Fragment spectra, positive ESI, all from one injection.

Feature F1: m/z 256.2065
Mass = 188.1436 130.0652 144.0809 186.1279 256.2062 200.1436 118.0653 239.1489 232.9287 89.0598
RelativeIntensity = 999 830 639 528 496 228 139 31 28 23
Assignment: Ion C18H26N+, likely [M+H]+ of C18H25N; structure open. Estimated probability 0.71. RT = 4.3 min.
Peaks:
  118.0653 C8H8N+
  130.0652 C9H8N+
  144.0809 C10H10N+
  186.1279 C13H16N+ loss of C5H10
  188.1436 C13H18N+ loss of C5H8
  200.1436 C14H18N+ loss of C4H8
  256.2062 C18H26N+ (precursor)

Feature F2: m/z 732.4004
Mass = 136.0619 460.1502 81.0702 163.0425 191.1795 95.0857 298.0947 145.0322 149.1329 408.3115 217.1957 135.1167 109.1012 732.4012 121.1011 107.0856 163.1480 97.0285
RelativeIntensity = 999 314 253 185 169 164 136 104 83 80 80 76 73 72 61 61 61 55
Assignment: Small ions: 163.1480 C12H19+, 149.1329 C11H17+, 136.0619 C5H6N5+, 135.1167 C10H15+, 121.1011 C9H13+, 109.1012 C8H13+, 107.0856 C8H11+, 97.0285 C5H5O2+, 95.0857 C7H11+, 81.0702 C6H9+. Possible markers: 136.0619 (protonated adenine). Formula: undetermined. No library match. RT = 4.5 min

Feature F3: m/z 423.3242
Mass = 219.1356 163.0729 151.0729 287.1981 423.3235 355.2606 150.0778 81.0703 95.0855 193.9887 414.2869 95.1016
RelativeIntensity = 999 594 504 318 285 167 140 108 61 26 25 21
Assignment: Neutral losses: C5H8 to 355.2606. Small ions: 95.0855 C7H11+, 81.0703 C6H9+. Formula: undetermined. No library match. RT = 4.6 min

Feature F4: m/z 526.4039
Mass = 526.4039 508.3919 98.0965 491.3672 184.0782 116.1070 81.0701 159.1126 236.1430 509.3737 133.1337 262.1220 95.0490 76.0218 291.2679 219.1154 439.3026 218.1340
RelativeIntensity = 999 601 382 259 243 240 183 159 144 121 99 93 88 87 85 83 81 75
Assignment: Neutral losses: H2O to 508.3919, H2O + NH3 to 491.3672. Small ions: 133.1337 C6H17N2O+, 116.1070 C6H14NO+, 98.0965 C6H12N+, 81.0701 C6H9+. Tentative formulas, best first: C29H56N3O3S+ (score 0.39, explains 85%). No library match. RT = 4.9 min

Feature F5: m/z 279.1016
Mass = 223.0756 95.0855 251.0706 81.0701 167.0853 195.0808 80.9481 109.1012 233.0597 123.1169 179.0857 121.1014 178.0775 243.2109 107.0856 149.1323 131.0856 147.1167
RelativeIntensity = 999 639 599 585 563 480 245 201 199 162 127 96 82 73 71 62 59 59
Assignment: Ion C18H15O3+, likely [M+H]+ of C18H14O3; structure open. Estimated probability 0.82. RT = 5.0 min.
Peaks:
  81.0701 C6H9+
  131.0856 C10H11+
  167.0853 C13H11+
  179.0857 C14H11+
  195.0808 C14H11O+ loss of C4H4O2
  223.0756 C15H11O2+ loss of C3H4O
  233.0597 C16H9O2+ loss of C2H6O
  251.0706 C16H11O3+ loss of C2H4
Structure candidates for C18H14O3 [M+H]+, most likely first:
  2-ethoxy-3-phenylnaphthalene-1,4-dione, CCOC1=C(c2ccccc2)C(=O)c2ccccc2C1=O: 0.35
  2-ethoxy-6-phenylnaphthalene-1,4-dione, CCOC1=CC(=O)c2cc(-c3ccccc3)ccc2C1=O: 0.05
  something else: 0.60

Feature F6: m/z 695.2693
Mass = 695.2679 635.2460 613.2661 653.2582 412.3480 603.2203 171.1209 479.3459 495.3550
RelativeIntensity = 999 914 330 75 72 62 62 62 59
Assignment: Best ion formula, uncertain: C36H40N4NaO9+. Another ion of the same compound would help confirm this. Estimated probability 0.55. RT = 5.1 min.
Peaks:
  171.1209 C5H16N4NaO+
  603.2203 C33H32N4NaO6+ loss of C3H8O3
  635.2460 C34H36N4NaO7+ loss of C2H4O2
  653.2582 C34H38N4NaO8+ loss of C2H2O
  695.2679 C36H40N4NaO9+ (precursor)

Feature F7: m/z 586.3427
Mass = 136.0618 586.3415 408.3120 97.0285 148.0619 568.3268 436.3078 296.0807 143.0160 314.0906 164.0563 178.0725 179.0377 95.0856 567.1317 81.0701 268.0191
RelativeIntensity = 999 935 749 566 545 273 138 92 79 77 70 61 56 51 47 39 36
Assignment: Small ions: 148.0619 C6H6N5+, 136.0618 C5H6N5+, 97.0285 C5H5O2+, 95.0856 C7H11+. Possible markers: 136.0618 (protonated adenine). Formula: undetermined. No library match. RT = 5.2 min

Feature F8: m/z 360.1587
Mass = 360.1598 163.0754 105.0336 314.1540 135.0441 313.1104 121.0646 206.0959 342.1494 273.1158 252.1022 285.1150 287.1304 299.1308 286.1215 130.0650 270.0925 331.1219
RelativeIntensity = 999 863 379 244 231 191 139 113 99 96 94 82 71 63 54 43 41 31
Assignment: Best ion formula, uncertain: C23H22NO3+. Estimated probability 0.78. RT = 5.3 min.
Peaks:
  105.0336 C7H5O+
  121.0646 C8H9O+
  130.0650 C9H8N+
  135.0441 C8H7O2+
  163.0754 C10H11O2+
  206.0959 C15H12N+
  252.1022 C16H14NO2+
  270.0925 C19H12NO+ loss of C4H10O2
  273.1158 C19H15NO+•
  286.1215 C20H16NO+ loss of C3H6O2
  313.1104 C21H15NO2+•
  314.1540 C22H20NO+ loss of CH2O2
  342.1494 C23H20NO2+ loss of H2O
  360.1598 C23H22NO3+ (precursor)

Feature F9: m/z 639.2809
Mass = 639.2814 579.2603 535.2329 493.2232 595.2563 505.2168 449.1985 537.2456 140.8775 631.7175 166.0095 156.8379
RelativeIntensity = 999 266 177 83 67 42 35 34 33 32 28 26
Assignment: Neutral losses: C2H4O2 to 579.2603, C6H10O4 to 493.2232. Formula: undetermined. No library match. RT = 5.4 min

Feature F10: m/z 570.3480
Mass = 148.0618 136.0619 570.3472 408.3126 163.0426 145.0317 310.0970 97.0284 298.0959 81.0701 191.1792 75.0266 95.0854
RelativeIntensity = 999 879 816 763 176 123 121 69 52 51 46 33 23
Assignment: Small ions: 148.0618 C6H6N5+, 136.0619 C5H6N5+, 97.0284 C5H5O2+, 81.0701 C6H9+. Possible markers: 136.0619 (protonated adenine). Formula: undetermined. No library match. RT = 6.8 min

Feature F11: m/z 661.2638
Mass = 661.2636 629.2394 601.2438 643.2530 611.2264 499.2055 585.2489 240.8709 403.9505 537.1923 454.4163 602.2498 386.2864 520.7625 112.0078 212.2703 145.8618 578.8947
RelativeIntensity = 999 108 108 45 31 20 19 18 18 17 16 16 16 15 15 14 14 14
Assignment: Neutral losses: H2O to 643.2530, CH4O to 629.2394, C2H4O2 to 601.2438. Formula: undetermined. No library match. RT = 6.9 min

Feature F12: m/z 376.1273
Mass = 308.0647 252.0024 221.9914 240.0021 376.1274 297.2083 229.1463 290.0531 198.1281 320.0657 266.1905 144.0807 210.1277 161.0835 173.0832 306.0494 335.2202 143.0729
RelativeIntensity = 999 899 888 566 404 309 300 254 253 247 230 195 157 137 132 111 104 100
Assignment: Neutral losses: C4H8 to 320.0657, C5H8 to 308.0647. Small ions: 144.0807 C10H10N+. Tentative formulas, best first: C21H21ClF2NO+ (score 0.37, explains 84%); C14H23N3O7P+ (score 0.24, explains 84%). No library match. RT = 7.3 min

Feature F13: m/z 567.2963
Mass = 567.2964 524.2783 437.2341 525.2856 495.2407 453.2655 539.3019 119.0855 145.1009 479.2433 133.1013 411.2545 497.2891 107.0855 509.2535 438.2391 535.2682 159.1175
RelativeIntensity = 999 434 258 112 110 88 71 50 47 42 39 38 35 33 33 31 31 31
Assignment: Neutral losses: CO to 539.3019, C2H2O to 525.2856. Small ions: 159.1175 C12H15+, 145.1009 C11H13+, 133.1013 C10H13+, 119.0855 C9H11+, 107.0855 C8H11+. Formula: undetermined. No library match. RT = 7.8 min

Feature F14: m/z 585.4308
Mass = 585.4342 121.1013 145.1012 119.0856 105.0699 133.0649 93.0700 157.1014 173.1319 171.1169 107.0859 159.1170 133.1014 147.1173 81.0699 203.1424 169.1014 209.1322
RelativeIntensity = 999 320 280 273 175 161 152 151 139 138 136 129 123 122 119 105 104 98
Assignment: Tentative formulas, best first: C40H57O3+ (score 0.81, explains 100%). Top candidate: [M+H]+ of C40H56O3. Under C40H57O3+: main product ions: 209.1322 C16H17+, 203.1424 C14H19O+, 173.1319 C13H17+, 171.1169 C13H15+, 169.1014 C13H13+, 159.1170 C12H15+, 157.1014 C12H13+, 147.1173 C11H15+, 145.1012 C11H13+, 133.1014 C10H13+, 133.0649 C9H9O+, 121.1013 C9H13+, 119.0856 C9H11+, 107.0859 C8H11+, 105.0699 C8H9+, 93.0700 C7H9+, 81.0699 C6H9+. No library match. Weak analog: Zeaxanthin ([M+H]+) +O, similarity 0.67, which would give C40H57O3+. RT = 8.0 min

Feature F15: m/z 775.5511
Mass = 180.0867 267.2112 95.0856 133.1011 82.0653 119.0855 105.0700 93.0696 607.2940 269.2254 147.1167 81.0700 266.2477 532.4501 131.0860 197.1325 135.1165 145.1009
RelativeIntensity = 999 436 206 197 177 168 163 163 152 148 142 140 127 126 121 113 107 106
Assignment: Small ions: 147.1167 C11H15+, 145.1009 C11H13+, 135.1165 C10H15+, 133.1011 C10H13+, 131.0860 C10H11+, 119.0855 C9H11+, 105.0700 C8H9+, 95.0856 C7H11+, 93.0696 C7H9+, 82.0653 C5H8N+, 81.0700 C6H9+. Formula: undetermined. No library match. RT = 8.7 min

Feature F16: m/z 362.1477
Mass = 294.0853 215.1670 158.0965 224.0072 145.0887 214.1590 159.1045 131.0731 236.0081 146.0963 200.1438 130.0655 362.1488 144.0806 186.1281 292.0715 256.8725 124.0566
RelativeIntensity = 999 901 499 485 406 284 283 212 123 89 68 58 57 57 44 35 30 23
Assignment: Neutral losses: C5H8 to 294.0853. Small ions: 158.0965 C11H12N+, 146.0963 C10H12N+, 144.0806 C10H10N+, 130.0655 C9H8N+. Formula: undetermined. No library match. RT = 8.7 min

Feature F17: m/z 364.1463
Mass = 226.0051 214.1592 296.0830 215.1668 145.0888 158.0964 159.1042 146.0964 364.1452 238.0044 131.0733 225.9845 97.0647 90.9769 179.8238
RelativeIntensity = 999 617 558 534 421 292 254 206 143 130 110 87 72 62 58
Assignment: Neutral losses: C5H8 to 296.0830. Small ions: 158.0964 C11H12N+, 146.0964 C10H12N+. Tentative formulas, best first: C22H23NO2P+ (score 0.56, explains 89%); C23H23ClNO+ (score 0.43, explains 89%). Top candidate: [M+H]+ of C22H22NO2P. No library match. RT = 8.8 min

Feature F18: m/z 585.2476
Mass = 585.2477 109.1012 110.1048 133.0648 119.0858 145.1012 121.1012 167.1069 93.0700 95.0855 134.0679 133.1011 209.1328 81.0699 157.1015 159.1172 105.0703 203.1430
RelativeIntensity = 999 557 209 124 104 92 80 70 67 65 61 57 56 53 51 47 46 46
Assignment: Best ion formula, uncertain: C34H34N4NaO4+. Another ion of the same compound would help confirm this. Estimated probability 0.80. RT = 9.0 min.
Peaks:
  81.0699 C6H9+
  93.0700 C7H9+
  95.0855 C7H11+
  105.0703 C8H9+
  109.1012 C8H13+
  119.0858 C9H11+
  121.1012 C9H13+
  133.0648 C9H9O+
  133.1011 C10H13+
  145.1012 C11H13+
  157.1015 C12H13+
  159.1172 C12H15+
  167.1069 C10H15O2+
  203.1430 C14H19O+
  209.1328 C16H17+
  585.2477 C34H34N4NaO4+ (precursor)

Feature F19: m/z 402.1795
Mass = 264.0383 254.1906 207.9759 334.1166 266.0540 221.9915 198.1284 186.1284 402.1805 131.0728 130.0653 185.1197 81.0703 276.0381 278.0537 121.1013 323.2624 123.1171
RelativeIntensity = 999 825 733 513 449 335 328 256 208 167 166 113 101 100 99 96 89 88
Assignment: Neutral losses: C5H8 to 334.1166. Small ions: 130.0653 C9H8N+, 123.1171 C9H15+, 121.1013 C9H13+, 81.0703 C6H9+. Possible markers: 130.0653 (indole methylene). Formula: undetermined. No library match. RT = 9.4 min

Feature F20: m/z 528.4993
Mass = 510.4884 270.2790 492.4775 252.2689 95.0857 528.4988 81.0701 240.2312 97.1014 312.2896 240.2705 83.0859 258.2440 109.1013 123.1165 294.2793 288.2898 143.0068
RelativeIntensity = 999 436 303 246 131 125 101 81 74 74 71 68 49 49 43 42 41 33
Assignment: A weak lead: Cer 32:0;O3, C32H65NO4, [M+H]+. Estimated probability 0.59. RT = 9.8 min.
Peaks:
  81.0701 C6H9+
  83.0859 C6H11+
  95.0857 C7H11+
  97.1014 C7H13+
  109.1013 C8H13+
  123.1165 C9H15+
  240.2312 C15H30NO+
  252.2689 C17H34N+
  258.2440 C15H32NO2+
  270.2790 C17H36NO+
  288.2898 C17H38NO2+
  312.2896 C19H38NO2+
  492.4775 C32H62NO2+ loss of 2 H2O
  510.4884 C32H64NO3+ loss of H2O
  528.4988 C32H66NO4+ (precursor)

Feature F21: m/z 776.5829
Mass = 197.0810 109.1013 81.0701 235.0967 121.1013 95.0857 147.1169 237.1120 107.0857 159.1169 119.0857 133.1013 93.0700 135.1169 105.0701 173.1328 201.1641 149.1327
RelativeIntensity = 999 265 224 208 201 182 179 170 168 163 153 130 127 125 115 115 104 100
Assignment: Small ions: 173.1328 C13H17+, 159.1169 C12H15+, 149.1327 C11H17+, 147.1169 C11H15+, 135.1169 C10H15+, 133.1013 C10H13+, 121.1013 C9H13+, 119.0857 C9H11+, 109.1013 C8H13+, 107.0857 C8H11+, 105.0701 C8H9+, 95.0857 C7H11+, 93.0700 C7H9+, 81.0701 C6H9+. Formula: undetermined. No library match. RT = 10.4 min

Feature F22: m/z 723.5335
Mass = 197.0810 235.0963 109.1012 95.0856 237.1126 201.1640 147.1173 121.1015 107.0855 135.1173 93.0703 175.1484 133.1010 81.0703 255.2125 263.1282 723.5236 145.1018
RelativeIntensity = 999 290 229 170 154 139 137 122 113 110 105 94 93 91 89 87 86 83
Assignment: Small ions: 147.1173 C11H15+, 145.1018 C11H13+, 135.1173 C10H15+, 133.1010 C10H13+, 121.1015 C9H13+, 109.1012 C8H13+, 107.0855 C8H11+, 95.0856 C7H11+, 93.0703 C7H9+, 81.0703 C6H9+. Tentative formulas, best first: C49H71O4+ (score 0.27, explains 96%). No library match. RT = 10.4 min

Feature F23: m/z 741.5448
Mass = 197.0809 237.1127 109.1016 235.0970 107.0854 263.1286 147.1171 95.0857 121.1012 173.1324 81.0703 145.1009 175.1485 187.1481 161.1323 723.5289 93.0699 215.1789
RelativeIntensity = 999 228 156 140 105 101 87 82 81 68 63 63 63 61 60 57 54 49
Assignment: Tentative formulas, best first: C49H73O5+ (score 0.51, explains 93%). Top candidate: [M+H]+ of C49H72O5. Under C49H73O5+: peaks explained: 263.1286 C15H19O4+, 237.1127 C13H17O4+, 235.0970 C13H15O4+, 215.1789 C16H23+, 197.0809 C10H13O4+, 187.1481 C14H19+, 175.1485 C13H19+, 173.1324 C13H17+, 161.1323 C12H17+, 147.1171 C11H15+, 145.1009 C11H13+, 121.1012 C9H13+, 109.1016 C8H13+, 107.0854 C8H11+, 95.0857 C7H11+, 93.0699 C7H9+, 81.0703 C6H9+. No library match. RT = 10.4 min

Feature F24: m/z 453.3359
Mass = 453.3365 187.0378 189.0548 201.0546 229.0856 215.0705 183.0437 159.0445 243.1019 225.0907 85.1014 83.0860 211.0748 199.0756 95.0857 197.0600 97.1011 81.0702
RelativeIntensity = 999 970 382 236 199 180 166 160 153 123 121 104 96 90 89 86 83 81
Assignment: Best ion formula, uncertain: C28H46NaO3+. Another ion of the same compound would help confirm this. RT = 10.5 min

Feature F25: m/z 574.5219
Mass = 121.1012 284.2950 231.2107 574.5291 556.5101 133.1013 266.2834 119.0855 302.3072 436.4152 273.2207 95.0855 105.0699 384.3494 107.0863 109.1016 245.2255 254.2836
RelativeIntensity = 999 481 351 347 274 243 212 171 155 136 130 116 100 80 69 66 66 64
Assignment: Best ion formula, uncertain: C37H68NO3+. Estimated probability 0.51. RT = 11.2 min.
Peaks:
  95.0855 C7H11+
  105.0699 C8H9+
  107.0863 C8H11+
  109.1016 C8H13+
  119.0855 C9H11+
  121.1012 C9H13+
  133.1013 C10H13+
  231.2107 C17H27+
  245.2255 C18H29+
  254.2836 C17H36N+
  266.2834 C18H36N+
  273.2207 C19H29O+
  284.2950 C18H38NO+
  384.3494 C23H46NO3+
  436.4152 C28H54NO2+
  556.5101 C37H66NO2+ loss of H2O

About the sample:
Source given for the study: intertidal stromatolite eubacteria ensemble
Instrument: Q Exactive
Study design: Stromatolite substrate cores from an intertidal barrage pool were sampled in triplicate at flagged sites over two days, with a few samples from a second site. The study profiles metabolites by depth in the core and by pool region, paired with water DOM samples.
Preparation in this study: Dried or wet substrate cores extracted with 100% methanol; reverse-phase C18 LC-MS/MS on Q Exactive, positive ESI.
This injection: core depth: 1-2cm; method: C18 reverse phase, positive ESI, Q Exactive; extract: methanol (100%); setting: Middle of pool; time: day 2; material: stromatolite substrate core
Project: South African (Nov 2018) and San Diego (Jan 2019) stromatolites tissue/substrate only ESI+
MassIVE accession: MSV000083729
